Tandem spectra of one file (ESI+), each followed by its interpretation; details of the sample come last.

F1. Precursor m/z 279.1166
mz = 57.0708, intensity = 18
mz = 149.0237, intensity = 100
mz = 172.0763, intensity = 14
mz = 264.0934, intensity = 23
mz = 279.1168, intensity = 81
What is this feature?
Likely formula C14H18N2O2S ([M+H]+, ion C14H19N2O2S+). Retention time: 2630 s.

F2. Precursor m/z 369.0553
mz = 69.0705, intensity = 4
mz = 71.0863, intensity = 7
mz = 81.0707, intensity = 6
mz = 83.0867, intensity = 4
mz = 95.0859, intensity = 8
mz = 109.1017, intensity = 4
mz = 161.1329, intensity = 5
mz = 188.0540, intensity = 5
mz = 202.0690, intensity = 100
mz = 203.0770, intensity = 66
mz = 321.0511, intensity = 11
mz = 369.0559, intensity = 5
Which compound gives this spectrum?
Likely formula C19H16N2S3 ([M+H]+, ion C19H17N2S3+). Likely class: Benzothiazoles. (p = 0.74). Retention time: 2631 s.

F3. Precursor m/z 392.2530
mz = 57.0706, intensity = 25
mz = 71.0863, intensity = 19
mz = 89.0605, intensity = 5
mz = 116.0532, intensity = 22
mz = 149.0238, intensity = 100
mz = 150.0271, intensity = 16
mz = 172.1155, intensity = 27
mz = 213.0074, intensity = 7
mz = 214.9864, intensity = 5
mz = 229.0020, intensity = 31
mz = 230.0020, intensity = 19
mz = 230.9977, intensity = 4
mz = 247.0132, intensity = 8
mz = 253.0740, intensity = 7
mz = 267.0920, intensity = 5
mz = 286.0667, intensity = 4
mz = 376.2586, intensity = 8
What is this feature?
By mass alone: 89.0605 C4H9O2+, 71.0863 C5H11+, 57.0706 C4H9+. Formula: undetermined. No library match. Retention time: 2632 s.

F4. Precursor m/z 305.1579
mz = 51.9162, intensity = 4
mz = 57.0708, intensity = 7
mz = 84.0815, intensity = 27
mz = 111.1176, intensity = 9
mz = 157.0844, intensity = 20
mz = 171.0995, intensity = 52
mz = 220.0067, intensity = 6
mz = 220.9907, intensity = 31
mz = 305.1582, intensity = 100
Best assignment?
By mass alone: 111.1176 C8H15+, 84.0815 C5H10N+, 57.0708 C4H9+. Commonly read as 84.0815 (lysine or pipecolate immonium), though other structures fit. Formula: undetermined. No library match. Retention time: 2635 s.

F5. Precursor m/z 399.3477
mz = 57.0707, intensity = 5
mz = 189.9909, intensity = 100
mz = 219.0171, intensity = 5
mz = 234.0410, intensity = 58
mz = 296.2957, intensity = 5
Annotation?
Best ion formula, uncertain: C24H47O4+. Some main peaks are unassigned, so the spectrum may be mixed. Retention time: 2636 s.

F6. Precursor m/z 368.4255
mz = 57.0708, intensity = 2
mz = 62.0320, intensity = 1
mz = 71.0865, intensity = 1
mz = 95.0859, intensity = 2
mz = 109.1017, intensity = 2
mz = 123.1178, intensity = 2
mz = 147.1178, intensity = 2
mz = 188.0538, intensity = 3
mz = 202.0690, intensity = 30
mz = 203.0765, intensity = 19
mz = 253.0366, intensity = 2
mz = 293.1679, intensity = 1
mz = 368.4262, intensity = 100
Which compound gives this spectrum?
Best ion formula, uncertain: C25H54N+. This scan alone may not settle the call. Retention time: 2637 s.

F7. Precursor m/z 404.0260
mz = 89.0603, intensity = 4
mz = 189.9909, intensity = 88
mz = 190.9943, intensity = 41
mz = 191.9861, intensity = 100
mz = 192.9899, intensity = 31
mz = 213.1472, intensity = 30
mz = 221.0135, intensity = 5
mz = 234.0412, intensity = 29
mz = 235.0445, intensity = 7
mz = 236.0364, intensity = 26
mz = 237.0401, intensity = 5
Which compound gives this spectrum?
Best ion formula, uncertain: C9H16N3O11P2+. (p = 0.71). Retention time: 2637 s.
Structure candidates for C9H15N3O11P2 [M+H]+, most likely first: Cytidine 5'-diphosphate, N=c1ccn(C2OC(COP(=O)(O)OP(=O)(O)O)C(O)C2O)c(O)n1: 0.11; not listed: 0.89

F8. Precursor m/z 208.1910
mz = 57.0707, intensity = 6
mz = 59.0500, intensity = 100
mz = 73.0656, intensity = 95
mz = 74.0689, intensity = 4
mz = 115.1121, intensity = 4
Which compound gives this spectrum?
Likely formula C10H22O3 ([M+NH4]+, ion C10H26NO3+). (p = 0.89). Retention time: 2638 s.

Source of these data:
Source given for the study: environmental samples
Sample metadata: material: fracking fluid; method: amino acid targeted analysis
Title: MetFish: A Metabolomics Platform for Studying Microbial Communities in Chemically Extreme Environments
Tags: metabolomics, high-salt samples, microbial communities
